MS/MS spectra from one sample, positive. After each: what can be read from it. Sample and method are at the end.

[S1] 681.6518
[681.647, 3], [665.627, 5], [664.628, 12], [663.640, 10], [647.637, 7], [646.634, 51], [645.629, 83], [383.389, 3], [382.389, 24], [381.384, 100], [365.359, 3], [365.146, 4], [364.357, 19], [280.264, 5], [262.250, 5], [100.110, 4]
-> [M+H]+ of C42H84N2O4; a weak lead is CCCCCCC(O)CCCCCCCCCCC(=O)NCCCCCCNC(=O)CCCCCCCCCCC(O)CCCCCC or something close to it. (p = 0.51). Elutes at 580 s.
Annotated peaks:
- 280.264 = C18H34NO+
- 364.357 = C24H46NO+
- 381.384 = C24H49N2O+
- 645.629 = C42H81N2O2+
- 663.640 = C42H83N2O3+
- 681.647 = C42H85N2O4+ (precursor)
Possible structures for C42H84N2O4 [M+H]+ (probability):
- 0.51 CCCCCCC(O)CCCCCCCCCCC(=O)NCCCCCCNC(=O)CCCCCCCCCCC(O)CCCCCC
- 0.04 CCCCCCCCC(O)CCCCCCCCC(=O)NCCCCCCNC(=O)CCCCCCCCC(O)CCCCCCCC
- 0.45 none of these

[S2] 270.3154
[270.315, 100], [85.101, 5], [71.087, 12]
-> Ion formula C18H40N+; adduct and structure open. This scan alone may not settle the call. Elutes at 471 s.

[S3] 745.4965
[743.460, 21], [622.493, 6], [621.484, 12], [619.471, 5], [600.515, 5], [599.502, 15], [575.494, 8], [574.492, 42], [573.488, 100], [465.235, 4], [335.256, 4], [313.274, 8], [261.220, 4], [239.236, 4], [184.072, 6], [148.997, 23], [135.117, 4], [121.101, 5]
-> Tentative composition C38H75NaO10P+. Elutes at 522 s.
Annotated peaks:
- 121.101 = C9H13+
- 148.997 = C2H7NaO4P+
- 239.236 = C16H31O+
- 313.274 = C19H37O3+
- 335.256 = C19H36NaO3+
- 573.488 = C37H65O4+
- 619.471 = C34H68O7P+
- 621.484 = C34H70O7P+

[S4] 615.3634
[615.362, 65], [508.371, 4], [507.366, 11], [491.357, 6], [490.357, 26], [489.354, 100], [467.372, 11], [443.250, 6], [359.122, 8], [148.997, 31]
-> Likely formula C30H57O9P ([M+Na]+, ion C30H57NaO9P+). (p = 0.81). Elutes at 552 s.
Annotated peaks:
- 148.997 = C2H7NaO4P+
- 359.122 = C14H25NaO7P+
- 489.354 = C28H50NaO5+
- 615.362 = C30H57NaO9P+ (precursor)
Possible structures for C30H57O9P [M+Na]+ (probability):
- 0.20 CCCCCCCCCCCCCCCC(=O)OCC(COP(=O)(O)OCC)OC(=O)CCCCCCCC=O (in silico)
- 0.80 none of these

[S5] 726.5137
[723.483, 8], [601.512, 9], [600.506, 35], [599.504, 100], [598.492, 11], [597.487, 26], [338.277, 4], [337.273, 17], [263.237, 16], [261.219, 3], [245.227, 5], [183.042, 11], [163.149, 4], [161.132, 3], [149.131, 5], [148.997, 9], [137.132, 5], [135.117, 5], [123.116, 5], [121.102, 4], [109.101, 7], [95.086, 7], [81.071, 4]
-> Tentative composition C41H74O8P+. The selected precursor is its M+1 isotope peak. (p = 0.66). Elutes at 524 s.

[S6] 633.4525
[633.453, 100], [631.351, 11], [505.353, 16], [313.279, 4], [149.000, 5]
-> Tentative composition C32H66NaO10+. Another ion of the same compound would help confirm this. Elutes at 510 s.

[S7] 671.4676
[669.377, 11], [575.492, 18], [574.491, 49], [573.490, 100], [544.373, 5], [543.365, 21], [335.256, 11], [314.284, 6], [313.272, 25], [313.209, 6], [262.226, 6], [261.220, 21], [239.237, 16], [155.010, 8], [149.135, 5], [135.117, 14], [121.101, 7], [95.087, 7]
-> Tentative composition C37H68O8P+. The call may need more than this one scan. Elutes at 540 s.

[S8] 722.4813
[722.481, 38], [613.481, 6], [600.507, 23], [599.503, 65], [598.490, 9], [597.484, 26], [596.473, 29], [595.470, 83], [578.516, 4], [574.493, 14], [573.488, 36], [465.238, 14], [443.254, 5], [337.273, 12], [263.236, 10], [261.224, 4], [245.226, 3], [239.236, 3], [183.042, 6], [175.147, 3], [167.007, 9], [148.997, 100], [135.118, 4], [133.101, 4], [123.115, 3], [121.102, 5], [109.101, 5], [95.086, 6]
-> Likely formula C39H71O8P ([M+Na]+, ion C39H71NaO8P+). The selected precursor is its M+1 isotope peak. (p = 0.89). Elutes at 549 s.

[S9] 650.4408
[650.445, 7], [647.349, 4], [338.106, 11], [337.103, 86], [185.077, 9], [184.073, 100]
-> Likely formula C33H64NO9P ([M+H]+, ion C33H65NO9P+). This scan alone may not settle the call. (p = 0.76). Elutes at 483 s.
Annotated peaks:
- 184.073 = C5H15NO4P+
- 337.103 = C13H22O8P+
- 650.445 = C33H65NO9P+ (precursor)

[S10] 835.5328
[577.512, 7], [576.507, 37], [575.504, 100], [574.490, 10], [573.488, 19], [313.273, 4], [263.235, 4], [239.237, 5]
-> Tentatively the lipid PI 34:2 (C43H79O13P, [M+H]+). (p = 0.63). Elutes at 575 s.
Annotated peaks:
- 239.237 = C16H31O+
- 573.488 = C37H65O4+
- 575.504 = C37H67O4+

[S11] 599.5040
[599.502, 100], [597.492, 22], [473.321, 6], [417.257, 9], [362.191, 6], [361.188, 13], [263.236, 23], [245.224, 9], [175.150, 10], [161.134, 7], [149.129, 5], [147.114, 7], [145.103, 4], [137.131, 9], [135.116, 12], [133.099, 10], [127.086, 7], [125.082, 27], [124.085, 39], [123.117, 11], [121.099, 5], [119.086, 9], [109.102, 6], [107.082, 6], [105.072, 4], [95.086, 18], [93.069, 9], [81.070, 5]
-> Tentative composition C39H67O4+. Elutes at 588 s.

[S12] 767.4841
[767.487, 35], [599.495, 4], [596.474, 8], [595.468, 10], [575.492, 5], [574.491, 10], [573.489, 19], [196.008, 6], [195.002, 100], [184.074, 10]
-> Ion formula C40H73NaO10P+; adduct and structure open. Elutes at 526 s.

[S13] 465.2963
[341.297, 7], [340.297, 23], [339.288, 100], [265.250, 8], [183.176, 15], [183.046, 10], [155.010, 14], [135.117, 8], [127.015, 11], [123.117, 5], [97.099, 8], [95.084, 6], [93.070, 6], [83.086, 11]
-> Likely formula C23H45O7P ([M+H]+, ion C23H46O7P+). Elutes at 477 s.

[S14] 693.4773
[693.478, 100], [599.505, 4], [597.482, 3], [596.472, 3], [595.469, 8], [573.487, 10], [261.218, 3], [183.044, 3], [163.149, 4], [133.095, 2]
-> Tentative composition C34H70NaO12+. Another ion of the same compound would help confirm this. Elutes at 463 s.

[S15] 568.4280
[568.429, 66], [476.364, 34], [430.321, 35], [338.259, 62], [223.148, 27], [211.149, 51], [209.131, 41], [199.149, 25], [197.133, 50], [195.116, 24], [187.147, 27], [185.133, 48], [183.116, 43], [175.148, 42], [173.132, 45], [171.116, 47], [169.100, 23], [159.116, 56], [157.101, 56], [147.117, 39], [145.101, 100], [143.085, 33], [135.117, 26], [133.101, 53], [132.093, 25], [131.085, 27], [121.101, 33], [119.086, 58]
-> Small ions: 159.116 C12H15+, 157.101 C12H13+, 147.117 C11H15+, 145.101 C11H13+, 143.085 C11H11+, 135.117 C10H15+, 133.101 C10H13+, 131.085 C10H11+, 121.101 C9H13+, 119.086 C9H11+. No confident formula. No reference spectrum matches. Elutes at 579 s.

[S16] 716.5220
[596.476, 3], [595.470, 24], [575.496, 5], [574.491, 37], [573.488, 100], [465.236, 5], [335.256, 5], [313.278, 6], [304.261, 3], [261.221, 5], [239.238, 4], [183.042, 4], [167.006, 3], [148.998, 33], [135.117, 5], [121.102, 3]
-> Tentative composition C39H75NO8P+. (p = 0.76). Elutes at 506 s.
Annotated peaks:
- 135.117 = C10H15+
- 261.221 = C18H29O+
- 573.488 = C37H65O4+
- 595.470 = C32H68O7P+
Possible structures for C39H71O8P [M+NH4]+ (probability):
- 0.30 CCC=CCC=CCC=CCCCCCCCC(=O)OC(COC(=O)CCCCCCCCCCCCCCC)COP(=O)(O)OCC
- 0.70 none of these

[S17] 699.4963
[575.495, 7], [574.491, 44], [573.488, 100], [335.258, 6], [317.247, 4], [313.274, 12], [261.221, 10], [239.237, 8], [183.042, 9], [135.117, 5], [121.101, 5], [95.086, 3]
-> [M+H]+ of C39H71O8P; a weak lead is CCC=CCC=CCC=CCCCCCCCC(=O)OC(COC(=O)CCCCCCCCCCCCCCC)COP(=O)(O)OCC or something close to it. (p = 0.68). Elutes at 542 s.
Annotated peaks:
- 121.101 = C9H13+
- 135.117 = C10H15+
- 183.042 = C5H12O5P+
- 239.237 = C16H31O+
- 261.221 = C18H29O+
- 313.274 = C19H37O3+
- 335.258 = C21H35O3+
- 573.488 = C37H65O4+
Possible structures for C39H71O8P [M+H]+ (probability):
- 0.68 CCC=CCC=CCC=CCCCCCCCC(=O)OC(COC(=O)CCCCCCCCCCCCCCC)COP(=O)(O)OCC
- 0.04 CCC=CCC=CCC=CCCCCCCCC(=O)OCC(COP(=O)(O)OCC)OC(=O)CCCCCCCCCCCCCCC (in silico)
- 0.28 none of these

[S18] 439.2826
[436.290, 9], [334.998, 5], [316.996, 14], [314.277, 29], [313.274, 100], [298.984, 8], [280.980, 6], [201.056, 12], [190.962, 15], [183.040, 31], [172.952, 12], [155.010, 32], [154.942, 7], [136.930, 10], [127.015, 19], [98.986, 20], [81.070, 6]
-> [M+H]+ of C21H43O7P; a weak lead is CCCCCCCCCCCCCCCC(=O)OCC(O)COP(=O)(O)OCC or something close to it. Likely class: Glycerophospholipids. Another ion of the same compound would help confirm this. (p = 0.55). Elutes at 471 s.
Annotated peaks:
- 81.070 = C6H9+
- 127.015 = C2H8O4P+
- 155.010 = C3H8O5P+
- 313.274 = C19H37O3+

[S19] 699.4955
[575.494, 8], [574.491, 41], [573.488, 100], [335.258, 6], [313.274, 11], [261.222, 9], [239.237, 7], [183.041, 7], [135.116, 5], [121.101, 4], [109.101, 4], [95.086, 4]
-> [M+H]+ of C39H71O8P; a weak lead is CCC=CCC=CCC=CCCCCCCCC(=O)OC(COC(=O)CCCCCCCCCCCCCCC)COP(=O)(O)OCC or something close to it. (p = 0.68). Elutes at 512 s.
Annotated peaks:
- 135.116 = C10H15+
- 239.237 = C16H31O+
- 261.222 = C18H29O+
- 313.274 = C19H37O3+
- 335.258 = C21H35O3+
- 573.488 = C37H65O4+
Possible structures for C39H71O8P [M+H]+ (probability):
- 0.68 CCC=CCC=CCC=CCCCCCCCC(=O)OC(COC(=O)CCCCCCCCCCCCCCC)COP(=O)(O)OCC
- 0.04 CCC=CCC=CCC=CCCCCCCCC(=O)OCC(COP(=O)(O)OCC)OC(=O)CCCCCCCCCCCCCCC (in silico)
- 0.28 none of these

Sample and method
Source given for the study: food metagenome
Mass spectrometer: maXis
Sample: method: dilution 1x; material: ground cherry
Title: GFOP - subsets - Qemistree
Keywords: food, global foodomics
MassIVE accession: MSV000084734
